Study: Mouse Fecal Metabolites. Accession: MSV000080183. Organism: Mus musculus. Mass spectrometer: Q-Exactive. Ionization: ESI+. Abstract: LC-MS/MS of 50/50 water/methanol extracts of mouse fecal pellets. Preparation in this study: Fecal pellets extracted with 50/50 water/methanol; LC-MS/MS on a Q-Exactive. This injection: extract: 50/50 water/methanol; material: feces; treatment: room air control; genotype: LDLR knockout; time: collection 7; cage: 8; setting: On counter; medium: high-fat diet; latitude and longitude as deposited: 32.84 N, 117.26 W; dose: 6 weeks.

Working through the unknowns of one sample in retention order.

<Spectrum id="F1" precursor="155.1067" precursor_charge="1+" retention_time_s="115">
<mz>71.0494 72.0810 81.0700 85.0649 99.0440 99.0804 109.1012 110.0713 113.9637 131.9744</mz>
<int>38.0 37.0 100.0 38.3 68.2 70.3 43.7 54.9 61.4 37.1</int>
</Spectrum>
Precursor loses CH2O2 to 109.1012, C4H8 to 99.0440. By mass alone: 109.1012 C8H13+, 81.0700 C6H9+, 71.0494 C4H7O+. No formula scored well. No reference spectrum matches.

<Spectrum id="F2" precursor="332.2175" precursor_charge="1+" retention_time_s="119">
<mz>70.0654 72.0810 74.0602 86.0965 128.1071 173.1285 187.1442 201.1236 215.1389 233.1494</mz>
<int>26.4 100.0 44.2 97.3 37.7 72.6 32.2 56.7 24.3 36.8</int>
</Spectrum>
C15H30N3O5+; most likely C15H29N3O5 as [M+H]+. No structure assigned. Estimated probability 0.98.
Peak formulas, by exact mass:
  70.0654 = C4H8N+
  72.0810 = C4H10N+
  74.0602 = C3H8NO+
  86.0965 = C5H12N+
  128.1071 = C7H14NO+
  173.1285 = C8H17N2O2+ loss of C7H13NO3
  187.1442 = C9H19N2O2+ loss of C6H11NO3
  201.1236 = C9H17N2O3+ loss of C6H13NO2
  215.1389 = C10H19N2O3+ loss of C5H11NO2
  233.1494 = C10H21N2O4+ loss of C5H9NO
Possible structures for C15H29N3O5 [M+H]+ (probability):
  0.07 Leu-Thr-Val, CC(C)CC(N)C(=O)NC(C(=O)NC(C(=O)O)C(C)C)C(C)O
  0.07 Val-Thr-Leu, CC(C)CC(NC(=O)C(NC(=O)C(N)C(C)C)C(C)O)C(=O)O
  0.86 other

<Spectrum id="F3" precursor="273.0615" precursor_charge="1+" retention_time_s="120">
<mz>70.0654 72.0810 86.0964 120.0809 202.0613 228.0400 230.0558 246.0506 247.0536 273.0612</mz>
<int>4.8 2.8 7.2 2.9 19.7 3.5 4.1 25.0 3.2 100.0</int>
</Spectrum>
C12H9N4O4+; most likely C12H8N4O4 as [M+H]+. No structure assigned. Estimated probability 0.87.
Peak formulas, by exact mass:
  202.0613 = C10H8N3O2+ loss of C2HNO2
  228.0400 = C11H6N3O3+ loss of CH3NO
  230.0558 = C11H8N3O3+ loss of HNCO
  246.0506 = C11H8N3O4+ loss of HCN
  273.0612 = C12H9N4O4+ precursor
Possible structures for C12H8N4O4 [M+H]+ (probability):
  0.10 5-methyl-[1,3]benzodioxolo[5,6-g]pteridine-7,9-dione, Cn1c2nc(=O)[nH]c(=O)c-2nc2cc3c(cc21)OCO3
  0.08 7-methyl-2,4-dioxo-1H-benzo[g]pteridine-8-carboxylic acid, Cc1cc2nc3c(=O)[nH]c(=O)[nH]c3nc2cc1C(=O)O
  0.07 8-methyl-2,4-dioxo-1H-benzo[g]pteridine-7-carboxylic acid, Cc1cc2nc3[nH]c(=O)[nH]c(=O)c3nc2cc1C(=O)O
  0.75 other

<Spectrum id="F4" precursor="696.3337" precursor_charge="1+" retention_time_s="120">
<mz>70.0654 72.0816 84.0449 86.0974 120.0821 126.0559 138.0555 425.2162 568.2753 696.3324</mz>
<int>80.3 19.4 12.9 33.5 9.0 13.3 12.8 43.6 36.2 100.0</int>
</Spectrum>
Tentatively CC(N)C(=O)NC(C(=O)N1CCCC1C(=O)NC(Cc1ccc(O)cc1)C(=O)N1CCCC1C(=O)NC(CCC(N)=O)C(=O)O)C(C)C or a related isomer (C32H47N7O9, [M+Na]+). Another ion of the same compound would help confirm this. Estimated probability 0.50.
Peak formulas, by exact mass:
  70.0654 = C4H8N+
  72.0816 = C4H10N+
  84.0449 = C4H6NO+
  86.0974 = C5H12N+
  126.0559 = C6H8NO2+
  138.0555 = C7H8NO2+
  696.3324 = C32H47N7NaO9+ precursor

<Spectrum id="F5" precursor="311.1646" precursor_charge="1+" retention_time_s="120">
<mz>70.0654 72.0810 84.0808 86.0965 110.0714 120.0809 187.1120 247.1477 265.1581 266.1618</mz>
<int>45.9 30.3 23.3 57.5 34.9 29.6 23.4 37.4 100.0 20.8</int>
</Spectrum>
Precursor loses CH2O2 + H2O to 247.1477. By mass alone: 120.0809 C8H10N+, 86.0965 C5H12N+, 84.0808 C5H10N+, 72.0810 C4H10N+, 70.0654 C4H8N+. No formula scored well. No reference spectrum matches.

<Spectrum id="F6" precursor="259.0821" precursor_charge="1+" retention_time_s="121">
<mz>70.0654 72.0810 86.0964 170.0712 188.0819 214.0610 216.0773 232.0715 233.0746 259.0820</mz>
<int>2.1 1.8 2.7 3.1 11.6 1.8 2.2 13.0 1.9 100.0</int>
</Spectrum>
C12H11N4O3+; most likely C12H10N4O3 as [M+H]+. No structure assigned. Estimated probability 0.85.
Peak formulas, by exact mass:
  170.0712 = C10H8N3+ loss of C2H3NO3
  188.0819 = C10H10N3O+ loss of C2HNO2
  214.0610 = C11H8N3O2+ loss of CH3NO
  216.0773 = C11H10N3O2+ loss of HNCO
  232.0715 = C11H10N3O3+ loss of HCN
  259.0820 = C12H11N4O3+ precursor
Possible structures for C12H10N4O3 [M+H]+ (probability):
  0.17 11-hydroxylumichrome, Cc1cc2nc3[nH]c(=O)[nH]c(=O)c3nc2cc1CO
  0.04 8-methoxy-7-methyl-1H-benzo[g]pteridine-2,4-dione, COc1cc2nc3[nH]c(=O)[nH]c(=O)c3nc2cc1C
  0.03 8-(hydroxymethyl)-7-methyl-1H-benzo[g]pteridine-2,4-dione, Cc1cc2nc3c(=O)[nH]c(=O)nc-3[nH]c2cc1CO (in silico)
  0.76 other

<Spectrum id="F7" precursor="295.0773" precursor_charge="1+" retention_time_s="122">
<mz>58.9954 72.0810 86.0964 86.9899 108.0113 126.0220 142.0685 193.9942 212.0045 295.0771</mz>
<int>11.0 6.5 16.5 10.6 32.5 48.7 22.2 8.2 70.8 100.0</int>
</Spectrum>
C10H19N2O4S2+; most likely C10H18N2O4S2 as [M+H]+. No structure assigned. Estimated probability 0.81.
Peak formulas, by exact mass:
  58.9954 = C2H3S+
  72.0810 = C4H10N+
  86.0964 = C5H12N+
  86.9899 = C3H3OS+
  108.0113 = C2H6NO2S+ loss of C8H13NO2S
  126.0220 = C2H8NO3S+ loss of C8H11NOS
  142.0685 = C7H12NS+ loss of C3H7NO4S
  193.9942 = C5H8NO3S2+ loss of C5H11NO
  212.0045 = C5H10NO4S2+ loss of C5H9N
  295.0771 = C10H19N2O4S2+ precursor
Possible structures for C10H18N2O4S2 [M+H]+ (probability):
  0.48 CCC(C)C1=NC(C(=O)NCCS(=O)(=O)O)CS1
  0.52 other

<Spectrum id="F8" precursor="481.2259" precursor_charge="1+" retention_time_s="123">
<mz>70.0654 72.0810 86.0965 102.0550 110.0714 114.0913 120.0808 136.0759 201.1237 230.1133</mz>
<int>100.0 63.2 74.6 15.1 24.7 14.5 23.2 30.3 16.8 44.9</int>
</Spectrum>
By mass alone: 136.0759 C8H10NO+, 120.0808 C8H10N+, 102.0550 C4H8NO2+, 86.0965 C5H12N+, 72.0810 C4H10N+, 70.0654 C4H8N+. No formula scored well. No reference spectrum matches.

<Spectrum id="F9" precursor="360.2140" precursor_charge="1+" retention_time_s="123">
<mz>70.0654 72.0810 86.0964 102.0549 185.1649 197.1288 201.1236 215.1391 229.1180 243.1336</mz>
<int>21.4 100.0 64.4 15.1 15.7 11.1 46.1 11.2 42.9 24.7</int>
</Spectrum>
C16H30N3O6+; most likely C16H29N3O6 as [M+H]+. No structure assigned. Estimated probability 1.00.
Peak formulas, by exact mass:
  70.0654 = C4H8N+
  72.0810 = C4H10N+
  86.0964 = C5H12N+
  102.0549 = C4H8NO2+
  185.1649 = C10H21N2O+ loss of C6H9NO5
  197.1288 = C10H17N2O2+ loss of C6H13NO4
  201.1236 = C9H17N2O3+ loss of C7H13NO3
  215.1391 = C10H19N2O3+ loss of C6H11NO3
  229.1180 = C10H17N2O4+ loss of C6H13NO2
  243.1336 = C11H19N2O4+ loss of C5H11NO2
Possible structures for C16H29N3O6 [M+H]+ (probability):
  0.07 Val-Glu-Ile, CCC(C)C(NC(=O)C(CCC(=O)O)NC(=O)C(N)C(C)C)C(=O)O
  0.03 Glu-Val-Ile, CCC(C)C(NC(=O)C(NC(=O)C(N)CCC(=O)O)C(C)C)C(=O)O
  0.90 other

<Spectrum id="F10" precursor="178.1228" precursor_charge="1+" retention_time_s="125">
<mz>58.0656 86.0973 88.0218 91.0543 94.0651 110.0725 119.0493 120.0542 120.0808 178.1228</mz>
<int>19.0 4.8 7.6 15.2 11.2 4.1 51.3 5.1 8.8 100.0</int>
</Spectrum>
C11H16NO+; most likely C11H15NO as [M+H]+. No structure assigned. Estimated probability 0.89.
Peak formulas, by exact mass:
  58.0656 = C3H8N+ loss of C8H8O
  86.0973 = C5H12N+ loss of C6H4O
  91.0543 = C7H7+ loss of C4H9NO
  94.0651 = C6H8N+ loss of C5H8O
  119.0493 = C8H7O+ loss of C3H9N
  120.0808 = C8H10N+ loss of C3H6O
  178.1228 = C11H16NO+ precursor

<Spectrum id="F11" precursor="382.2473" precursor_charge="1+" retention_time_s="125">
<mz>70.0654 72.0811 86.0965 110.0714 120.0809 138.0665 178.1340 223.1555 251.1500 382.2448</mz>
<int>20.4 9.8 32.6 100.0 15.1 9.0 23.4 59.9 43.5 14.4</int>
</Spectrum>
Tentatively CCC(C)C(NC(=O)C(Cc1cnc[nH]1)NC(=O)C(N)CC(C)C)C(=O)O or a related isomer (C18H31N5O4, [M+H]+). Likely class: Polypeptides. Estimated probability 0.52.
Peak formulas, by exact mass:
  70.0654 = C4H8N+
  72.0811 = C4H10N+
  86.0965 = C5H12N+
  110.0714 = C5H8N3+
  120.0809 = C8H10N+
  138.0665 = C6H8N3O+
  178.1340 = C10H16N3+
  223.1555 = C11H19N4O+ loss of C7H13NO3
  251.1500 = C12H19N4O2+ loss of C6H13NO2
  382.2448 = C18H32N5O4+ precursor

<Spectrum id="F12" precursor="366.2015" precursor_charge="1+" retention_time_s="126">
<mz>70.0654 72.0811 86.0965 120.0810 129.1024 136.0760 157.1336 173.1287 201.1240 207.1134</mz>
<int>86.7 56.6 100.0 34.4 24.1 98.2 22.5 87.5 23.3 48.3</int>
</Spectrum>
Tentatively Thr-Val-Phe, CC(C)C(NC(=O)C(N)C(C)O)C(=O)NC(Cc1ccccc1)C(=O)O or a related isomer (C18H27N3O5, [M+H]+). Likely class: Polypeptides. Estimated probability 0.57.
Peak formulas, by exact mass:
  70.0654 = C4H8N+
  72.0811 = C4H10N+
  86.0965 = C5H12N+
  120.0810 = C8H10N+
  129.1024 = C6H13N2O+
  136.0760 = C8H10NO+
  157.1336 = C8H17N2O+
  173.1287 = C8H17N2O2+ loss of C10H11NO3
  201.1240 = C9H17N2O3+ loss of C9H11NO2
  207.1134 = C11H15N2O2+ loss of C7H13NO3
Possible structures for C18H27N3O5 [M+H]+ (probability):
  0.57 Thr-Val-Phe, CC(C)C(NC(=O)C(N)C(C)O)C(=O)NC(Cc1ccccc1)C(=O)O
  0.03 Val-Thr-Phe, CC(C)C(N)C(=O)NC(C(=O)NC(Cc1ccccc1)C(=O)O)C(C)O
  0.40 other

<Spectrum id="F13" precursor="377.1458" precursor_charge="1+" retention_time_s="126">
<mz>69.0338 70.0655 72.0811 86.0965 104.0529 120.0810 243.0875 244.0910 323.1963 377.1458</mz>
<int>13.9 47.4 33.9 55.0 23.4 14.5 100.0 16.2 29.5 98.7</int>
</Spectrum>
Likely Riboflavin, Cc1cc2nc3c(=O)[nH]c(=O)nc-3n(CC(O)C(O)C(O)CO)c2cc1C (C17H20N4O6, [M+H]+). Estimated probability 0.82.
Peak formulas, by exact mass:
  69.0338 = C4H5O+
  70.0655 = C4H8N+
  72.0811 = C4H10N+
  86.0965 = C5H12N+
  120.0810 = C8H10N+
  377.1458 = C17H21N4O6+ precursor
Possible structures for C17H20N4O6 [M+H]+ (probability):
  0.82 Riboflavin, Cc1cc2nc3c(=O)[nH]c(=O)nc-3n(CC(O)C(O)C(O)CO)c2cc1C
  0.04 Cc1cc2nc3[nH]c(=O)n(CC(O)C(O)C(O)CO)c(=O)c3nc2cc1C
  0.14 other

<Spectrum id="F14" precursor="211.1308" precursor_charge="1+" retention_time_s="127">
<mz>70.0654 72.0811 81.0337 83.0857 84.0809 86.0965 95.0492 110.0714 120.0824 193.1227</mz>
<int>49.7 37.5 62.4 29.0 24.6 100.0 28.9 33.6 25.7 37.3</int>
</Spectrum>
By mass alone: 86.0965 C5H12N+, 83.0857 C6H11+, 72.0811 C4H10N+. No formula scored well. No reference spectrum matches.

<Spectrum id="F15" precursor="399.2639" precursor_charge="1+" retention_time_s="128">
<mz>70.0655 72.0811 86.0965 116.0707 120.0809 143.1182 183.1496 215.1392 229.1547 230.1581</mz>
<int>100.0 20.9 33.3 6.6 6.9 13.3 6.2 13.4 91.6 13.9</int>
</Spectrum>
Ranked ion formulas (unconfirmed): C24H35N2O3+ (88% of fragment height). If right, neutral C24H34N2O3, [M+H]+. Under C24H35N2O3+: main product ions: 229.1547 C11H21N2O3+, 215.1392 C10H19N2O3+, 183.1496 C10H19N2O+, 143.1182 C7H15N2O+, 120.0809 C8H10N+, 116.0707 C5H10NO2+, 86.0965 C5H12N+, 72.0811 C4H10N+, 70.0655 C4H8N+. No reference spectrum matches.

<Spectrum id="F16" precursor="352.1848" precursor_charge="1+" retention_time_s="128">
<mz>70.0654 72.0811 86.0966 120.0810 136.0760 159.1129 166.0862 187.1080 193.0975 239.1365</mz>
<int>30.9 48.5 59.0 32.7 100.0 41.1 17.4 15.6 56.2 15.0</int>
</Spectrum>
Tentatively Gly-Tyr-Ile, CCC(C)C(NC(=O)C(Cc1ccc(O)cc1)NC(=O)CN)C(=O)O or a related isomer (C17H25N3O5, [M+H]+). Estimated probability 0.52.
Peak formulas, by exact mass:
  70.0654 = C4H8N+
  72.0811 = C4H10N+
  86.0966 = C5H12N+
  120.0810 = C8H10N+
  136.0760 = C8H10NO+
  159.1129 = C7H15N2O2+ loss of C10H11NO3
  166.0862 = C9H12NO2+ loss of C8H14N2O3
  187.1080 = C8H15N2O3+ loss of C9H11NO2
  193.0975 = C10H13N2O2+ loss of C7H13NO3
Possible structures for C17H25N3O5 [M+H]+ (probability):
  0.08 Gly-Tyr-Ile, CCC(C)C(NC(=O)C(Cc1ccc(O)cc1)NC(=O)CN)C(=O)O
  0.05 Gly-Tyr-Leu, CC(C)CC(NC(=O)C(Cc1ccc(O)cc1)NC(=O)CN)C(=O)O
  0.04 Gly-Leu-Tyr, CC(C)CC(NC(=O)CN)C(=O)NC(Cc1ccc(O)cc1)C(=O)O
  0.83 other

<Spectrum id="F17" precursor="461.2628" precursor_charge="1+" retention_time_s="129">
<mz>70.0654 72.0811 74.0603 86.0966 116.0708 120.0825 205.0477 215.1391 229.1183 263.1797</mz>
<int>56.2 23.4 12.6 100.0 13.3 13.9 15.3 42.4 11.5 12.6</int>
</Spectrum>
C20H37N4O8+; most likely C20H36N4O8 as [M+H]+. No structure assigned. This scan alone may not settle the call. Estimated probability 0.83.
Peak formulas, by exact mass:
  70.0654 = C4H8N+
  72.0811 = C4H10N+
  74.0603 = C3H8NO+
  86.0966 = C5H12N+
  116.0708 = C5H10NO2+
  205.0477 = C9H7N3O3+•
  215.1391 = C10H19N2O3+
  229.1183 = C10H17N2O4+

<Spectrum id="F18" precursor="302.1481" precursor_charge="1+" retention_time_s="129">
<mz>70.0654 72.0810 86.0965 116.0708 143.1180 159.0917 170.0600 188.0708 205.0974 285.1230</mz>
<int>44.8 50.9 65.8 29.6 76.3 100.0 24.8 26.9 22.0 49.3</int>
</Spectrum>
[M+H]+ of C16H19N3O3; probably trp-pro, NC(Cc1c[nH]c2ccccc12)C(=O)N1CCCC1C(=O)O or a near isomer. Estimated probability 0.79.
Peak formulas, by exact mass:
  70.0654 = C4H8N+
  72.0810 = C4H10N+
  86.0965 = C5H12N+
  116.0708 = C5H10NO2+ loss of C11H10N2O
  143.1180 = C7H15N2O+ loss of C9H5NO2
  159.0917 = C10H11N2+ loss of C6H9NO3
  170.0600 = C11H8NO+ loss of C5H12N2O2
  188.0708 = C11H10NO2+ loss of C5H10N2O
  205.0974 = C11H13N2O2+ loss of C5H7NO
  285.1230 = C16H17N2O3+ loss of NH3
Possible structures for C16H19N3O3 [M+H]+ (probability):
  0.79 trp-pro, NC(Cc1c[nH]c2ccccc12)C(=O)N1CCCC1C(=O)O
  0.21 other

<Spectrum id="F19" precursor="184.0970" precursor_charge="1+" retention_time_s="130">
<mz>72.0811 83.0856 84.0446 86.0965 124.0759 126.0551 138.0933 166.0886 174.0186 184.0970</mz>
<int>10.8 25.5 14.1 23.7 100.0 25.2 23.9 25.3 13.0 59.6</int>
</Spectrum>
The ion is C9H14NO3+. This scan alone may not settle the call. Estimated probability 0.96.
Peak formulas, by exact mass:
  72.0811 = C4H10N+ loss of C5H4O3
  83.0856 = C6H11+ loss of C3H3NO3
  84.0446 = C4H6NO+ loss of C5H8O2
  86.0965 = C5H12N+ loss of C4H2O3
  124.0759 = C7H10NO+ loss of C2H4O2
  126.0551 = C6H8NO2+ loss of C3H6O
  184.0970 = C9H14NO3+ precursor
Possible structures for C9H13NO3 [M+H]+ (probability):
  0.16 chaetoglocin C, CCC1CNC(=O)C(C(C)=O)=C1O
  0.03 3-[[(Z)-4-oxopent-2-en-2-yl]amino]oxolan-2-one, CC(=O)C=C(C)NC1CCOC1=O
  0.81 other

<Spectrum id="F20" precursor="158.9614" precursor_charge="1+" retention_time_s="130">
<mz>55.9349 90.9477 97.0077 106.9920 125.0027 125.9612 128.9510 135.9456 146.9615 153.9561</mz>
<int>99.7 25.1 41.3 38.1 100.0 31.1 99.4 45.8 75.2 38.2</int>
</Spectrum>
Reads as inorganic or metal-containing ion. Estimated probability 0.80.

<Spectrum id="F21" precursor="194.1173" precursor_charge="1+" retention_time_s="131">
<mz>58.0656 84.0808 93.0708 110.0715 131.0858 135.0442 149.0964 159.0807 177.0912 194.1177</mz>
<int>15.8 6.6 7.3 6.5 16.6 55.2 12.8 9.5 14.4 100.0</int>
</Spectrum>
C11H16NO2+; most likely C11H15NO2 as [M+H]+. No structure assigned. Estimated probability 0.77.
Peak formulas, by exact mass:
  58.0656 = C3H8N+ loss of C8H8O2
  84.0808 = C5H10N+ loss of C6H6O2
  93.0708 = C7H9+ loss of C4H7NO2
  131.0858 = C10H11+ loss of CH5NO2
  135.0442 = C8H7O2+ loss of C3H9N
  149.0964 = C10H13O+ loss of CH3NO
  159.0807 = C11H11O+ loss of H2O + NH3
  177.0912 = C11H13O2+ loss of NH3
  194.1177 = C11H16NO2+ precursor

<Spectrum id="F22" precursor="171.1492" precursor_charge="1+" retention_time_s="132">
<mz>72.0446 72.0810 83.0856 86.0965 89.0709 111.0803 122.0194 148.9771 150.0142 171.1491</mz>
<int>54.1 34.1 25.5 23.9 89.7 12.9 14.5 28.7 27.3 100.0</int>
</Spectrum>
Tentatively 3-Cyclohexyl-1,1-dimethylurea, CN(C)C(=O)NC1CCCCC1 (C9H18N2O, [M+H]+). Estimated probability 0.60.
Peak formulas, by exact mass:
  72.0446 = C3H6NO+ loss of C6H13N
  72.0810 = C4H10N+ loss of C5H9NO
  83.0856 = C6H11+ loss of C3H8N2O
  86.0965 = C5H12N+ loss of C4H7NO
  89.0709 = C3H9N2O+ loss of C6H10
  111.0803 = C7H11O+ loss of C2H8N2
  171.1491 = C9H19N2O+ precursor
Possible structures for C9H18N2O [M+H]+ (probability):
  0.60 3-Cyclohexyl-1,1-dimethylurea, CN(C)C(=O)NC1CCCCC1
  0.40 other

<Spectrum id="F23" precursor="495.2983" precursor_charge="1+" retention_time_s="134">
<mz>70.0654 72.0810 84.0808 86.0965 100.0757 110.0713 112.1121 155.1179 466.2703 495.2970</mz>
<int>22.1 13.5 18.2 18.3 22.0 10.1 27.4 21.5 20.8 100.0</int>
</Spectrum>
C28H39N4O4+; most likely C28H38N4O4 as [M+H]+. No structure assigned. Estimated probability 0.90.
Peak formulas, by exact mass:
  70.0654 = C4H8N+
  72.0810 = C4H10N+
  84.0808 = C5H10N+
  86.0965 = C5H12N+
  100.0757 = C5H10NO+
  110.0713 = C5H8N3+
  112.1121 = C7H14N+
  155.1179 = C8H15N2O+
  466.2703 = C27H36N3O4+ loss of CH3N
  495.2970 = C28H39N4O4+ precursor
Possible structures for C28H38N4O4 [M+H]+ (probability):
  0.13 O=C1CC2NCCCNCCCCN(CCCN1)C(=O)CCc1ccc(O)c(c1)Oc1ccc2cc1 (in silico)
  0.03 O=C1CC(c2ccc(O)cc2)NCCCNCCCCN(C(=O)C=Cc2ccc(O)cc2)CCCN1
  0.84 other

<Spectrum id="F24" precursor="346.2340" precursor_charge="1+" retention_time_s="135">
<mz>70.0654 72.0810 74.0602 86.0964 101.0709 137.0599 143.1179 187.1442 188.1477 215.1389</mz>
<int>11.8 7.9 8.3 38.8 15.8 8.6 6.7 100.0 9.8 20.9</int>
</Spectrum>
Tentatively Thr-Leu-Ile, CCC(C)C(NC(=O)C(CC(C)C)NC(=O)C(N)C(C)O)C(=O)O or a related isomer (C16H31N3O5, [M+H]+). Estimated probability 0.52.
Peak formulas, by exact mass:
  70.0654 = C4H8N+
  72.0810 = C4H10N+
  74.0602 = C3H8NO+
  86.0964 = C5H12N+
  101.0709 = C4H9N2O+
  137.0599 = C8H9O2+
  143.1179 = C7H15N2O+
  187.1442 = C9H19N2O2+ loss of C7H13NO3
  215.1389 = C10H19N2O3+ loss of C6H13NO2
Possible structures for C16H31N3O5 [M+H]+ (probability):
  0.13 Thr-Ile-Ile, CCC(C)C(NC(=O)C(NC(=O)C(N)C(C)O)C(C)CC)C(=O)O
  0.07 Thr-Ile-Leu, CCC(C)C(NC(=O)C(N)C(C)O)C(=O)NC(CC(C)C)C(=O)O
  0.05 Thr-Leu-Ile, CCC(C)C(NC(=O)C(CC(C)C)NC(=O)C(N)C(C)O)C(=O)O
  0.75 other

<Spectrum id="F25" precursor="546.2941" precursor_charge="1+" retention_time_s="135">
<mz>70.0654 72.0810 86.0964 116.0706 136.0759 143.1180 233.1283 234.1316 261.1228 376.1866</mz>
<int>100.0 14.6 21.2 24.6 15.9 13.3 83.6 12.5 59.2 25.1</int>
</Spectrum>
Tentatively CC(N)C(=O)NC(C(=O)N1CCCC1C(=O)NC(Cc1ccc(O)cc1)C(=O)N1CCCC1C(=O)O)C(C)C or a related isomer (C27H39N5O7, [M+H]+). Estimated probability 0.56.
Peak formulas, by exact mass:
  70.0654 = C4H8N+
  72.0810 = C4H10N+
  86.0964 = C5H12N+
  116.0706 = C5H10NO2+
  136.0759 = C8H10NO+
  143.1180 = C7H15N2O+
  233.1283 = C13H17N2O2+
  261.1228 = C14H17N2O3+
  376.1866 = C19H26N3O5+ loss of C8H14N2O2
Possible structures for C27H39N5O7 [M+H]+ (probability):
  0.56 CC(N)C(=O)NC(C(=O)N1CCCC1C(=O)NC(Cc1ccc(O)cc1)C(=O)N1CCCC1C(=O)O)C(C)C
  0.44 other

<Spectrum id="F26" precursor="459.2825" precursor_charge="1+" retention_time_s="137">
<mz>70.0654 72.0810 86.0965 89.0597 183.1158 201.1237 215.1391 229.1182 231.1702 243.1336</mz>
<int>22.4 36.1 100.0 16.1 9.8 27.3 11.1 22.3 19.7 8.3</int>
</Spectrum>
Ion formula probably C21H39N4O7+. Estimated probability 0.70.
Peak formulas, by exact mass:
  70.0654 = C4H8N+
  72.0810 = C4H10N+
  86.0965 = C5H12N+
  89.0597 = C4H9O2+
  201.1237 = C9H17N2O3+
  215.1391 = C10H19N2O3+
  229.1182 = C10H17N2O4+
  231.1702 = C11H23N2O3+
  243.1336 = C11H19N2O4+

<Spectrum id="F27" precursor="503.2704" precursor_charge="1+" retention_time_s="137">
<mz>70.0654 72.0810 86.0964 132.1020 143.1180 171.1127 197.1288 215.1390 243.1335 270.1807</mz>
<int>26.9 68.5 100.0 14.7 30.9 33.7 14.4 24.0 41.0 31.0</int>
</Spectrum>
C22H39N4O9+; most likely C22H38N4O9 as [M+H]+. No structure assigned. Estimated probability 0.70.
Peak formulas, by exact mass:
  70.0654 = C4H8N+
  72.0810 = C4H10N+
  86.0964 = C5H12N+
  132.1020 = C6H14NO2+
  143.1180 = C7H15N2O+
  171.1127 = C8H15N2O2+
  197.1288 = C10H17N2O2+
  215.1390 = C10H19N2O3+
  243.1335 = C11H19N2O4+
  270.1807 = C13H24N3O3+
Possible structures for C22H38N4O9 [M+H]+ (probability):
  0.13 CC(C)CC(N)C(=O)NC(CCC(=O)O)C(=O)NC(CCC(=O)O)C(=O)NC(CC(C)C)C(=O)O
  0.87 other

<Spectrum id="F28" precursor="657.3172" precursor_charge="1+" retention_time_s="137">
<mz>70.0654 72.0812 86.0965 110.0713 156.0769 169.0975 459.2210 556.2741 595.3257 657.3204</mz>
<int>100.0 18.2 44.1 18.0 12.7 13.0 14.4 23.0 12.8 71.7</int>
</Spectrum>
Ion formula probably C30H46N6NaO9+. Another ion of the same compound would help confirm this. Estimated probability 0.52.
Peak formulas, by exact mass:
  70.0654 = C4H8N+
  72.0812 = C4H10N+
  86.0965 = C5H12N+
  110.0713 = C5H8N3+
  156.0769 = C6H10N3O2+
  169.0975 = C8H13N2O2+
  657.3204 = C30H46N6NaO9+ precursor

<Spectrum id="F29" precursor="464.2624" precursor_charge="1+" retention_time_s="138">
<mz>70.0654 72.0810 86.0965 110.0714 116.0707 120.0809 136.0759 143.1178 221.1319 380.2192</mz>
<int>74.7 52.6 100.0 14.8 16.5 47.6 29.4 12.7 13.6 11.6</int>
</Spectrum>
By mass alone: 136.0759 C8H10NO+, 120.0809 C8H10N+, 116.0707 C5H10NO2+, 86.0965 C5H12N+, 72.0810 C4H10N+, 70.0654 C4H8N+. No formula scored well. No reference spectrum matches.

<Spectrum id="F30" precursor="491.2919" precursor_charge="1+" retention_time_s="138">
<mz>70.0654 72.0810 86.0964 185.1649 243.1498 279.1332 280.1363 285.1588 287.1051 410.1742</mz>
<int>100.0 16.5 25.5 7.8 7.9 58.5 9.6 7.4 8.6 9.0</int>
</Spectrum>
By mass alone: 86.0964 C5H12N+, 72.0810 C4H10N+, 70.0654 C4H8N+. No formula scored well. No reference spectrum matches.

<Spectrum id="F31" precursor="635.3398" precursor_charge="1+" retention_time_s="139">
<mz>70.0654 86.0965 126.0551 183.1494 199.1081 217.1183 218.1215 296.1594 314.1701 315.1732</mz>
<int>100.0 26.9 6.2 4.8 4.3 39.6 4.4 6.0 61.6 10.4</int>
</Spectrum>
C30H47N6O9+; most likely C30H46N6O9 as [M+H]+. No structure assigned. Estimated probability 0.79.
Peak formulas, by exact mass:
  70.0654 = C4H8N+
  86.0965 = C5H12N+
  126.0551 = C6H8NO2+
  183.1494 = C10H19N2O+
  199.1081 = C9H15N2O3+
  217.1183 = C9H17N2O4+
  314.1701 = C14H24N3O5+
Possible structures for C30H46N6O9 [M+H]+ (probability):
  0.12 CC(C)CC(NC(=O)C1CCCN1C(=O)C1CCC(=O)N1)C(=O)N1CCCC1C(=O)N1CCCC1C(=O)NC(C(=O)O)C(C)O (in silico)
  0.88 other

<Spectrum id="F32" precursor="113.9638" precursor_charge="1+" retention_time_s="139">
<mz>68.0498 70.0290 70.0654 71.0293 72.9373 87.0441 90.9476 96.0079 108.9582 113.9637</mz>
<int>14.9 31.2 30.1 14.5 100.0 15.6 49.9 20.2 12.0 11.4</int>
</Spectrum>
Probably not a sample metabolite as such: iron adduct ion, FeC2H4NO+. Estimated probability 0.97.

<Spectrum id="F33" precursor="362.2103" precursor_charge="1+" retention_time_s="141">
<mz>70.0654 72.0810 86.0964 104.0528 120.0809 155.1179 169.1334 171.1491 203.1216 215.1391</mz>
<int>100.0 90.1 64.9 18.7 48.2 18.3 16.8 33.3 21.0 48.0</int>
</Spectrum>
C16H32N3O4S+; most likely C16H31N3O4S as [M+H]+. No structure assigned. This scan alone may not settle the call. Estimated probability 0.76.
Peak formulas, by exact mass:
  70.0654 = C4H8N+
  72.0810 = C4H10N+
  86.0964 = C5H12N+
  104.0528 = C4H10NS+
  120.0809 = C8H10N+
  155.1179 = C8H15N2O+
  169.1334 = C9H17N2O+ loss of C7H15NO3S
  171.1491 = C9H19N2O+ loss of C7H13NO3S
  203.1216 = C9H19N2OS+ loss of C7H13NO3
  215.1391 = C10H19N2O3+ loss of C6H13NOS
Possible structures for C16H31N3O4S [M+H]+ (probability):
  0.08 Met-Ile-Val, CCC(C)C(NC(=O)C(N)CCSC)C(=O)NC(C(=O)O)C(C)C
  0.07 Met-Leu-Val, CSCCC(N)C(=O)NC(CC(C)C)C(=O)NC(C(=O)O)C(C)C
  0.85 other

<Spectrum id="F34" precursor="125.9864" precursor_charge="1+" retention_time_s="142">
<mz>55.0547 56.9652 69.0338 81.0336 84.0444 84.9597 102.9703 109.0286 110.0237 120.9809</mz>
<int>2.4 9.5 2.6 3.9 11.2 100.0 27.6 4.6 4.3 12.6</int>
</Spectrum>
Probably not a sample metabolite as such: calcium adduct ion, CaC3H4NO2+. Estimated probability 0.65.
